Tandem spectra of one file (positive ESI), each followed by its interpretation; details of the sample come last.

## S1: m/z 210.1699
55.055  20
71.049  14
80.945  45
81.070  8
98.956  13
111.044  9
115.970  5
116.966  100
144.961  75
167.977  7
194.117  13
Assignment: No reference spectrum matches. No formula scored well.

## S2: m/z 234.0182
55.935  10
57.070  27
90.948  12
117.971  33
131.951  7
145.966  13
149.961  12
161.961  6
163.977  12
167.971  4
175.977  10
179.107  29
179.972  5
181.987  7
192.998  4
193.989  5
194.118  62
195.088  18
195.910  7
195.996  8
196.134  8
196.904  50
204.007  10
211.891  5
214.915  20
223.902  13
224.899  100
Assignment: Reads as inorganic or metal-containing ion. Estimated probability 0.80.

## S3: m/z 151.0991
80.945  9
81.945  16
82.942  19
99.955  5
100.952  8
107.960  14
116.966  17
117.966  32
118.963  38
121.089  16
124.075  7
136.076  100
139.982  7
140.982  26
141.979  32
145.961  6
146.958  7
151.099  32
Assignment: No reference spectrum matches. No formula scored well. Losses from the precursor: CH2O to 121.089. Fragments with one fitting formula: 136.076 C8H10NO+. Possible markers: 136.076 (tyrosine immonium).

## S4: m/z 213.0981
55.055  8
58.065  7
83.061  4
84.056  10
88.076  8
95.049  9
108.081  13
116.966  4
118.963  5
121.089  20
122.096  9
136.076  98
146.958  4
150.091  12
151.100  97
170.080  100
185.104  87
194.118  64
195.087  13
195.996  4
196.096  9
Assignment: Best ion formula, uncertain: C8H13N4O3+.

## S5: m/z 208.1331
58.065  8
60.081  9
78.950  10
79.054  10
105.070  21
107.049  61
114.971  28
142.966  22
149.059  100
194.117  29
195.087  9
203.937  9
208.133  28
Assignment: Best ion formula, uncertain: C12H18NO2+. The call may need more than this one scan. Estimated probability 0.84.
Annotated peaks: 58.065 = C3H8N+; 60.081 = C3H10N+; 79.054 = C6H7+; 105.070 = C8H9+; 107.049 = C7H7O+; 149.059 = C9H9O2+; 194.117 = C11H16NO2+; 208.133 = C12H18NO2+ (precursor)

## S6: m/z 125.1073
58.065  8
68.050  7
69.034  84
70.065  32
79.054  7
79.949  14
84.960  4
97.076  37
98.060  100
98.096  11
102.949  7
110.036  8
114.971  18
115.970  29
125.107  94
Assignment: Ion formula C7H13N2+; adduct and structure open. Some main peaks are unassigned, so the spectrum may be mixed.

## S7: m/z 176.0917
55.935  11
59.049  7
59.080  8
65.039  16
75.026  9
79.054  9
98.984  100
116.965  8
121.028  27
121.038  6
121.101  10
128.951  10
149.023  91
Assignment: Best ion formula, uncertain: C7H14NO4+. Some main peaks are unassigned, so the spectrum may be mixed.

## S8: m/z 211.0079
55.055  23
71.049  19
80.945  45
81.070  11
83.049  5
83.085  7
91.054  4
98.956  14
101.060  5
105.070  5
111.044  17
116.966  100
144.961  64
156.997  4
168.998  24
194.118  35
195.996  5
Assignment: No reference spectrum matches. No formula scored well. Losses from the precursor: C2H2O to 168.998.
